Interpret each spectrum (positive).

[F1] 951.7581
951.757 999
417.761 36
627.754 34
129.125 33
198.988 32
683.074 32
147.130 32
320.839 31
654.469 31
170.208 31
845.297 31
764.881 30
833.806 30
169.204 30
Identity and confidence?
Best ion formula, uncertain: C55H104N2O8P+. A better scan would help confirm this. Elutes at 12.4 min.

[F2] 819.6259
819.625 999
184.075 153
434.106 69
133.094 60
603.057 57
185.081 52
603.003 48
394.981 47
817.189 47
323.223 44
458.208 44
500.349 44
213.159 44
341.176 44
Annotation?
Best ion formula, uncertain: C44H88N2O9P+. A better scan would help confirm this. Elutes at 12.7 min.

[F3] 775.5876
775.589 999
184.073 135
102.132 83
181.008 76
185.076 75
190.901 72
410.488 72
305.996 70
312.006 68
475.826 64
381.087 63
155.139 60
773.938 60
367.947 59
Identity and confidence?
Best ion formula, uncertain: C42H84N2O8P+. A better scan would help confirm this. Elutes at 12.9 min.

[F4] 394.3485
394.349 999 precursor
134.097 152 C9H12N+
323.260 53
322.254 44 C23H32N+ (C5H12 lost)
135.100 14
324.266 14
106.064 11 C7H8N+
What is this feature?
Tentatively DODPA, CC(C)(C)CC(C)(C)c1ccc(Nc2ccc(C(C)(C)CC(C)(C)C)cc2)cc1 (C28H43N, [M+H]+). Likely class: Benzene and substituted derivatives. (p = 0.57). Elutes at 13.4 min.
Possible structures for C28H43N [M+H]+ (probability): 0.57 DODPA, CC(C)(C)CC(C)(C)c1ccc(Nc2ccc(C(C)(C)CC(C)(C)C)cc2)cc1 | 0.12 CCCCCC(C)(C)c1ccc(Nc2ccc(C(C)(C)CCCCC)cc2)cc1 | 0.04 CCC(C)(C)C(C)(C)c1ccc(Nc2ccc(C(C)(C)C(C)(C)CC)cc2)cc1 | 0.27 not listed

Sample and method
Sample origin: Homo sapiens
Acquired on: maXis
Material: gastrointestinal mucosal biopsy or stool
Method: aqueous extract, maXis
Data set: Human dataset
Accession: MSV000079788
